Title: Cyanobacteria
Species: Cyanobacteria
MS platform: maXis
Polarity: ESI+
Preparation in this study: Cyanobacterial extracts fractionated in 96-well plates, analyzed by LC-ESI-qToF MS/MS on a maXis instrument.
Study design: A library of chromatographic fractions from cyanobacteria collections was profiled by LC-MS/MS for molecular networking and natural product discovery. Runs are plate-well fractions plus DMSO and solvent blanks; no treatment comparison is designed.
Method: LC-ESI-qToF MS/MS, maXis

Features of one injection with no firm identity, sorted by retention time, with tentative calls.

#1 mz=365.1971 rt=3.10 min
	152.083 <4.2>
	195.098 <3.6> <C9H16NaO3+ (loss of C9H14O3)>
	205.082 <3.3> <C10H14NaO3+ (loss of C8H16O3)>
	207.101 <4.8>
	221.114 <5.4> <C11H18NaO3+ (loss of C7H12O3)>
	222.123 <19.8>
	223.123 <3.6>
	234.120 <2.4>
	251.103 <2.7>
	251.124 <6.9> <C12H20NaO4+ (loss of C6H10O2)>
	263.130 <2.8> <C15H19O4+ (loss of C3H11NaO2)>
	268.097 <3.0>
	277.146 <2.6> <C16H21O4+ (loss of C2H9NaO2)>
	278.144 <2.4>
	285.123 <5.6>
	286.306 <2.5>
	317.146 <4.5>
	319.152 <17.4> <C16H24NaO5+ (loss of C2H6O)>
	320.156 <3.2>
	347.183 <3.2> <C18H28NaO5+ (loss of H2O)>
	363.182 <14.3>
	365.194 <100.0> <C18H30NaO6+ (precursor)>
Assignment: Best ion formula, uncertain: C18H30NaO6+. A better scan would help confirm this.

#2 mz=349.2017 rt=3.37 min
	133.063 <2.9> <C7H10NaO+>
	152.080 <2.3>
	165.088 <4.8> <C8H14NaO2+ (loss of C10H16O3)>
	166.099 <2.6>
	167.071 <2.4> <C9H11O3+ (loss of C9H19NaO2)>
	171.077 <2.7> <C10H12NaO+ (loss of C8H18O4)>
	175.110 <2.3>
	203.141 <2.3> <C12H20NaO+ (loss of C6H10O4)>
	207.101 <3.1>
	243.135 <2.7>
	244.143 <3.1>
	247.131 <3.3>
	262.154 <18.7>
	273.149 <5.2>
	303.155 <24.1> <C16H24NaO4+ (loss of C2H6O)>
	304.159 <2.5>
	331.190 <5.1> <C18H28NaO4+ (loss of H2O)>
	332.193 <6.5>
	333.200 <3.0>
	347.144 <3.1>
	347.183 <17.8>
	349.199 <100.0> <C18H30NaO5+ (precursor)>
Assignment: C18H30NaO5+; most likely C18H30O5 as [M+Na]+. No structure assigned. A better scan would help confirm this.

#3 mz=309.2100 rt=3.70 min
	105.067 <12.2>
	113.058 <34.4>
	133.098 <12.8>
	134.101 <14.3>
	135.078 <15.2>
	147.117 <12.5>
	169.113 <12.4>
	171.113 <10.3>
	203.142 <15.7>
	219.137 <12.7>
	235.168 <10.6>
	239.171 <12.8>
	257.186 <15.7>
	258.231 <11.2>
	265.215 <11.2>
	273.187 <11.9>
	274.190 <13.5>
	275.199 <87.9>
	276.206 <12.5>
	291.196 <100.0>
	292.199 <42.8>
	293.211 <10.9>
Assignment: Best ion formula, uncertain: C18H29O4+. Another ion of the same compound would help confirm this.

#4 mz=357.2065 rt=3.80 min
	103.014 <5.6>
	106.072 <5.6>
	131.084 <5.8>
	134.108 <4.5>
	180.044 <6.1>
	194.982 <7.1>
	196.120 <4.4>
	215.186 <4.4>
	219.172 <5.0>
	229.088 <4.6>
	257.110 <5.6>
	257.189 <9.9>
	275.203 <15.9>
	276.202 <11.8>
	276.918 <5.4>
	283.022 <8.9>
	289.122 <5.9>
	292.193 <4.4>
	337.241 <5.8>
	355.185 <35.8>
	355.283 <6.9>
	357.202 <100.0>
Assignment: Best ion formula, uncertain: C20H30NaO4+. A better scan would help confirm this.

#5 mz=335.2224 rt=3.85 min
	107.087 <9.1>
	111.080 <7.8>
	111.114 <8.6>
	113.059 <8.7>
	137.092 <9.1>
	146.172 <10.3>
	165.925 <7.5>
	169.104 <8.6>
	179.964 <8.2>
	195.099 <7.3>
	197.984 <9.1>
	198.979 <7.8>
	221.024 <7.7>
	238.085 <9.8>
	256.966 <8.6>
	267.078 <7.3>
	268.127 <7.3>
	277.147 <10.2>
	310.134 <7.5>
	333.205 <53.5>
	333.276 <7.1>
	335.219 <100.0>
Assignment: Best ion formula, uncertain: C20H31O4+. A better scan would help confirm this.

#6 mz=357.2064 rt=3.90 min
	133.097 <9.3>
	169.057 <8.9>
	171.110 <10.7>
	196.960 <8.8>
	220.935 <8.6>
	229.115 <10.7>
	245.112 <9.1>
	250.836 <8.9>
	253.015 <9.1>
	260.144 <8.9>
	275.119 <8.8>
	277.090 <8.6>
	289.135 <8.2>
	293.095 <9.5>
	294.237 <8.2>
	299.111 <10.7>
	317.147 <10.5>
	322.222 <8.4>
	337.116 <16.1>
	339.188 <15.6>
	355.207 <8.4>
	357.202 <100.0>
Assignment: Best ion formula, uncertain: C20H30NaO4+. A better scan would help confirm this.

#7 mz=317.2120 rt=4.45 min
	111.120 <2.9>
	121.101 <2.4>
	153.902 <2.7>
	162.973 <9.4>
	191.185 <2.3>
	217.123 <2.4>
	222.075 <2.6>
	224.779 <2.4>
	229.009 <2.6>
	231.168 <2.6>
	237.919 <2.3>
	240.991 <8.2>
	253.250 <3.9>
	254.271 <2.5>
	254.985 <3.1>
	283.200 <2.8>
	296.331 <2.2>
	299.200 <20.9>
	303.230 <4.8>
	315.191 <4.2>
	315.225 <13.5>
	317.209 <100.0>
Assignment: Best ion formula, uncertain: C20H29O3+.

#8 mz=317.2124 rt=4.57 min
	162.971 <1.3>
	240.985 <0.6>
	247.130 <0.7>
	299.199 <18.8> <C20H27O2+ (loss of H2O)>
	300.203 <3.8>
	301.215 <1.0>
	315.225 <1.5>
	317.210 <100.0> <C20H29O3+ (precursor)>
Assignment: Best ion formula, uncertain: C20H29O3+. A better scan would help confirm this.

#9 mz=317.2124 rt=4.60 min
	240.987 <0.7>
	299.198 <23.2> <C20H27O2+ (loss of H2O)>
	300.201 <2.1>
	315.163 <1.1>
	315.224 <2.1>
	317.210 <100.0> <C20H29O3+ (precursor)>
Assignment: Best ion formula, uncertain: C20H29O3+. A better scan would help confirm this.

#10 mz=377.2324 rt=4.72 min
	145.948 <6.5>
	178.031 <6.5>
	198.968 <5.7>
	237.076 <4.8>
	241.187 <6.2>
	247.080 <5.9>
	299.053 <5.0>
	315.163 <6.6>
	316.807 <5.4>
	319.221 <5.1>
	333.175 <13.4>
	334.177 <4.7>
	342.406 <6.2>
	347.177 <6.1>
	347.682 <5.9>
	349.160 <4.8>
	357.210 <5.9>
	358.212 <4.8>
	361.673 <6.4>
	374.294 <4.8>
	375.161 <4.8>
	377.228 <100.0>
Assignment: Best ion formula, uncertain: C20H34NaO5+. A better scan would help confirm this.

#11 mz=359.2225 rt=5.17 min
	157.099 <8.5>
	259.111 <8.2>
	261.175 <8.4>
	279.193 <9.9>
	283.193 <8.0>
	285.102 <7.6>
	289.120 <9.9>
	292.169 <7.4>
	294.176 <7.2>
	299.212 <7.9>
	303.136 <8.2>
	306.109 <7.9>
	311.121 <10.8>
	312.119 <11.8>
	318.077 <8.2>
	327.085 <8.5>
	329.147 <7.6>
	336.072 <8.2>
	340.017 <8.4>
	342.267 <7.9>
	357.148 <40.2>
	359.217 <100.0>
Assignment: Best ion formula, uncertain: C22H31O4+. A better scan would help confirm this.

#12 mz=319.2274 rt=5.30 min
	106.088 <3.2>
	120.985 <2.9>
	125.062 <3.0>
	145.835 <3.0>
	156.951 <3.5>
	162.974 <8.5>
	180.994 <3.3>
	183.032 <3.8>
	192.226 <2.9>
	199.980 <2.7>
	240.989 <4.5>
	242.283 <3.2>
	248.092 <3.2>
	250.814 <3.8>
	259.005 <3.0>
	273.188 <2.9>
	287.743 <2.9>
	300.218 <3.3>
	301.213 <47.4> <C20H29O2+ (loss of H2O)>
	302.215 <4.1>
	317.203 <4.1>
	319.223 <100.0> <C20H31O3+ (precursor)>
Assignment: Best ion formula, uncertain: C20H31O3+. A better scan would help confirm this.

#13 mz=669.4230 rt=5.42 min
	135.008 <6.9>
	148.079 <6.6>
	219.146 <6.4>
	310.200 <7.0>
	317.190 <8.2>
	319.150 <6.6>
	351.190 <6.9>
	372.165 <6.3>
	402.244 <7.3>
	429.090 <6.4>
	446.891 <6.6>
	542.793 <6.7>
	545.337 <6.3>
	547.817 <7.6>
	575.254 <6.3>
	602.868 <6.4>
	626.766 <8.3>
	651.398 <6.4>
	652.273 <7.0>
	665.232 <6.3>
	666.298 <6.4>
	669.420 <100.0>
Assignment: Best ion formula, uncertain: C34H62NaO11+. Another ion of the same compound would help confirm this.

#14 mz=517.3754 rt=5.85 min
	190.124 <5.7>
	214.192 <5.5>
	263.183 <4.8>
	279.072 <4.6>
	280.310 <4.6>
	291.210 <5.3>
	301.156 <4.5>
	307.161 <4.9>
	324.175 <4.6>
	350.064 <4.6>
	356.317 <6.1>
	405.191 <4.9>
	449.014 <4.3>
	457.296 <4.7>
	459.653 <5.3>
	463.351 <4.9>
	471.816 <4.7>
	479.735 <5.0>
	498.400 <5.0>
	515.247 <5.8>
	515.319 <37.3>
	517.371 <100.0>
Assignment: Best ion formula, uncertain: C32H50N2NaO2+. Another ion of the same compound would help confirm this.

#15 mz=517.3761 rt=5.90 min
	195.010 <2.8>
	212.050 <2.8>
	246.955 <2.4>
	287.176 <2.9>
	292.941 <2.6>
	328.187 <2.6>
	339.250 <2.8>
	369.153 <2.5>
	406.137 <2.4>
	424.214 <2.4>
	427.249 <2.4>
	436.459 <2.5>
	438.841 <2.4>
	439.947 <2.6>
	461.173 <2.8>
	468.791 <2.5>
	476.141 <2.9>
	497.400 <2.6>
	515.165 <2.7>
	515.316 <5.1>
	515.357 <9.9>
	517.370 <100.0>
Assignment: Best ion formula, uncertain: C32H50N2NaO2+. Another ion of the same compound would help confirm this.

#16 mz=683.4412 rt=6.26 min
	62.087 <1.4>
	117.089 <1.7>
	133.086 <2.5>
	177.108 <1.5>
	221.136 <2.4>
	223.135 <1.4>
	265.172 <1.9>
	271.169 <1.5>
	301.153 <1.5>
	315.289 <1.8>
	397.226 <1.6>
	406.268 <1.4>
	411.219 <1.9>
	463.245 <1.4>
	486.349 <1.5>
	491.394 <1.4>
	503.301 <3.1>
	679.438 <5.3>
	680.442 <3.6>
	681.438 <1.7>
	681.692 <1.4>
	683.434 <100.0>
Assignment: Best ion formula, uncertain: C35H64NaO11+. Another ion of the same compound would help confirm this.

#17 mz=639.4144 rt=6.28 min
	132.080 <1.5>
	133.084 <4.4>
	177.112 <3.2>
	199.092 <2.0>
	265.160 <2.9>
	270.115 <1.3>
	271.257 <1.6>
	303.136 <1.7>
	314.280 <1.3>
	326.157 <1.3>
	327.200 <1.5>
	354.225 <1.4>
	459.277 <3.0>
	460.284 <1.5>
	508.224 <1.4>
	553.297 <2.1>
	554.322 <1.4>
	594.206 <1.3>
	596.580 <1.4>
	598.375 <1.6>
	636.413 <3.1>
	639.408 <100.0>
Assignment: Best ion formula, uncertain: C33H60NaO10+. Another ion of the same compound would help confirm this.

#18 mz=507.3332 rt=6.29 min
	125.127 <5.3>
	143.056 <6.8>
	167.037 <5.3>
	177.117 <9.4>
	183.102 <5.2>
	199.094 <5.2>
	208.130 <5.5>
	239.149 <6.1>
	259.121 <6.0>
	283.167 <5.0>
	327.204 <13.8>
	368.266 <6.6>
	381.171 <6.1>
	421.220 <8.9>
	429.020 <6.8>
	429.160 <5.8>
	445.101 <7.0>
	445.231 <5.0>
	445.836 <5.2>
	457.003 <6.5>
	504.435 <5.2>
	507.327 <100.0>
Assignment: Best ion formula, uncertain: C29H47O7+. A better scan would help confirm this.

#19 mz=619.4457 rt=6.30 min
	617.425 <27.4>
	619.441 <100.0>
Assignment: Best ion formula, uncertain: C31H64NaO10+. Another ion of the same compound would help confirm this.

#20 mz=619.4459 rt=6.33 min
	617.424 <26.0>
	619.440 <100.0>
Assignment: Best ion formula, uncertain: C31H64NaO10+. Another ion of the same compound would help confirm this.

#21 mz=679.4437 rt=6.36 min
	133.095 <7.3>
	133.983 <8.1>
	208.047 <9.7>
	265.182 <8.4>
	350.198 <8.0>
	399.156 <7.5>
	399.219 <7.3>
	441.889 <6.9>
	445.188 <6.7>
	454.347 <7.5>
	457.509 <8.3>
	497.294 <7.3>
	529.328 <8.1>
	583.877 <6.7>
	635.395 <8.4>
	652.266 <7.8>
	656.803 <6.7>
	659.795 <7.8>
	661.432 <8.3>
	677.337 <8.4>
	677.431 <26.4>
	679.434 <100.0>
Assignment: Best ion formula, uncertain: C33H68KO11+. Another ion of the same compound would help confirm this.

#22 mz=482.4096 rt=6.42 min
	113.134 <9.9> <C8H17+>
	133.084 <7.8>
	167.099 <9.2>
	177.114 <12.6>
	211.089 <8.5>
	262.109 <9.9>
	265.166 <8.6> <C12H25O6+>
	272.274 <8.3>
	283.174 <25.4> <C12H27O7+ (loss of C13H29N)>
	334.257 <8.0>
	335.259 <8.8>
	345.233 <8.8>
	361.873 <8.5>
	401.984 <8.8>
	407.276 <8.3>
	420.688 <8.6>
	438.849 <8.5>
	463.365 <19.9>
	464.362 <8.0>
	465.376 <100.0> <C25H53O7+ (loss of NH3)>
	466.441 <9.0>
	469.399 <9.3>
Assignment: Best ion formula, uncertain: C25H56NO7+. A better scan would help confirm this.
Chance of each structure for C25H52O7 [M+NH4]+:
- CCCCCCCCCCCCCOCCOCCOCCOCCOCCOCCO (0.24)
- CC(C)CCCCCCCCCCOCCOCCOCCOCCOCCOCCO (0.11)
- none of these (0.65)
